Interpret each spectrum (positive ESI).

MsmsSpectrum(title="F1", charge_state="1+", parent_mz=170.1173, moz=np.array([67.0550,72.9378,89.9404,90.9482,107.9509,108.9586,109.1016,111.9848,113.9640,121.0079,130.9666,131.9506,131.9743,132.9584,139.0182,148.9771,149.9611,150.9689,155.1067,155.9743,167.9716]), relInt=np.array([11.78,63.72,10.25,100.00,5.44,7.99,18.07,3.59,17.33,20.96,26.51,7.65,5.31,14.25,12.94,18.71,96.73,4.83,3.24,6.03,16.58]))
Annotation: Ion formula probably C9H16NO2+. Much of the strong signal is not assigned to this ion. RT 0.1 min.

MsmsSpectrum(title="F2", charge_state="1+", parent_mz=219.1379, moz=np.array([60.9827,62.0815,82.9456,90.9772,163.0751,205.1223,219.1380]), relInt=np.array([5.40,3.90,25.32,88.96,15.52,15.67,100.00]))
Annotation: Composition C14H19O2+; not identified further. This scan alone may not settle the call. RT 4.4 min.

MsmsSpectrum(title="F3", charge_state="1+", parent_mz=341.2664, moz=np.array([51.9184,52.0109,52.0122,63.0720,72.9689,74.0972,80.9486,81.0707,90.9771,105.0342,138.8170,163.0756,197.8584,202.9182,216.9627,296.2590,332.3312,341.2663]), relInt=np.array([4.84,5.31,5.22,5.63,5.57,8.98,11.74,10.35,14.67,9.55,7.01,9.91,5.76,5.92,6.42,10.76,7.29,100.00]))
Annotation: Composition C18H38NaO4+; not identified further. This ion alone may not settle the call. RT 6.1 min.

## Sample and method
Instrument: Q Exactive
Study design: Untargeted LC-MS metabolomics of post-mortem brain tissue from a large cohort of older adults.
Run type: standard
Material: standard mix
Dataset: ROSMAP - U19-600 LCMS Metabolomics Sample Cohort
